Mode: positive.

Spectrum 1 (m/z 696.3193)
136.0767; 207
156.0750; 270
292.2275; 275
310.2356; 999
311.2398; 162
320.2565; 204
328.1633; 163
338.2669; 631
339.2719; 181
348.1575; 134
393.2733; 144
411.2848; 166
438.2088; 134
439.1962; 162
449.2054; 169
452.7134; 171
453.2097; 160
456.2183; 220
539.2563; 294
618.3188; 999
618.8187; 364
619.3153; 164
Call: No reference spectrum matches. Tentative formulas, best first: C41H46NO9+ (85% of fragment height). RT = 9.4 min

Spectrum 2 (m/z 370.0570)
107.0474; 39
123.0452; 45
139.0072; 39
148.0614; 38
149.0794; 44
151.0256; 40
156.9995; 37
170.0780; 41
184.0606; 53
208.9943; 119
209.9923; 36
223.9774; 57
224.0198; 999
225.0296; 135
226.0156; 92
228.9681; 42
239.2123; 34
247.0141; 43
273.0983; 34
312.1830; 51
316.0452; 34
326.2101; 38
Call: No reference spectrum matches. Tentative formulas, best first: C15H16NO8S+ (92% of fragment height). RT = 9.6 min

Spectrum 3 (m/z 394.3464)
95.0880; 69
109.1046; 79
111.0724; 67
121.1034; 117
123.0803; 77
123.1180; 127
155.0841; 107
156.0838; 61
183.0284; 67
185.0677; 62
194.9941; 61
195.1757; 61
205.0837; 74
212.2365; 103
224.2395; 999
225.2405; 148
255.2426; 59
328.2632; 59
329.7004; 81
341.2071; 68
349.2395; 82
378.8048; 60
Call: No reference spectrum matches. Tentative formulas, best first: C28H44N+ (31% of fragment height). By mass alone: 123.1180 C9H15+. RT = 10.6 min

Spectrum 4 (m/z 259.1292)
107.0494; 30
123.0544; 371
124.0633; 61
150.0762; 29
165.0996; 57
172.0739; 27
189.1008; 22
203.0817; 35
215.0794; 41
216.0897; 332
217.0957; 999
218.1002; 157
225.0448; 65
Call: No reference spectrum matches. Formula: undetermined. RT = 9.5 min

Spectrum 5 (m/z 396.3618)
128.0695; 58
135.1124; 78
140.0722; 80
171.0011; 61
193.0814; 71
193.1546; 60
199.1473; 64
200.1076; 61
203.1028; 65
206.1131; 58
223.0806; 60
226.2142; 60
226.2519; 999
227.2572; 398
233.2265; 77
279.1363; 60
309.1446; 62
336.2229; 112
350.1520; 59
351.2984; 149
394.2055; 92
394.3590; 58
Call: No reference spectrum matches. Formula: undetermined. By mass alone: 140.0722 C7H10NO2+. RT = 10.9 min

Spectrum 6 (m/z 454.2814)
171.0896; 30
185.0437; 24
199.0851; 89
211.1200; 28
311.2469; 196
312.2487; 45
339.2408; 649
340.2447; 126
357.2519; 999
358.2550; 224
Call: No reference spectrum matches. Tentative formulas, best first: C24H40NO7+ (85% of fragment height). RT = 10.7 min

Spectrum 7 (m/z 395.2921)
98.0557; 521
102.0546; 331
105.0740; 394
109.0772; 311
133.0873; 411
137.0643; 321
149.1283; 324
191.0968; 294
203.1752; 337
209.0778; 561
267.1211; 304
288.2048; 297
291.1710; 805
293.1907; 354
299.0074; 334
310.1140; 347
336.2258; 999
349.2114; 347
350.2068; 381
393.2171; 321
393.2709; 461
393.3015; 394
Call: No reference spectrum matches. Formula: undetermined. By mass alone: 109.0772 C6H9N2+, 102.0546 C4H8NO2+. RT = 11.9 min

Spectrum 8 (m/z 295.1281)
95.0878; 41
97.0652; 32
103.0536; 211 C8H7+
107.0469; 56 C2H7N2O3+
123.0403; 33
131.0489; 62 C9H7O+
146.0632; 33
147.0917; 999 C9H11N2+
148.0972; 121
149.0793; 34
156.8896; 34
159.0922; 117 C10H11N2+
160.0996; 71
175.9849; 31
192.0908; 95
211.1438; 59 C11H19N2O2+
212.0837; 33
226.1147; 32
232.9625; 36
242.0292; 38
249.1388; 181
250.1440; 38
Call: Best ion formula, uncertain: C14H19N2O5+. This scan alone may not settle the call. RT = 8.8 min.
Ranked candidates for C14H18N2O5 [M+H]+: Glutamylphenylalanine, NC(CCC(=O)NC(Cc1ccccc1)C(=O)O)C(=O)O 0.36 | something else 0.64

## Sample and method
Study organism: Colostethus panamansis
Mass spectrometer: maXis
Sample: medium: R2A broth; extract: ethyl acetate; setting: ventral skin
Data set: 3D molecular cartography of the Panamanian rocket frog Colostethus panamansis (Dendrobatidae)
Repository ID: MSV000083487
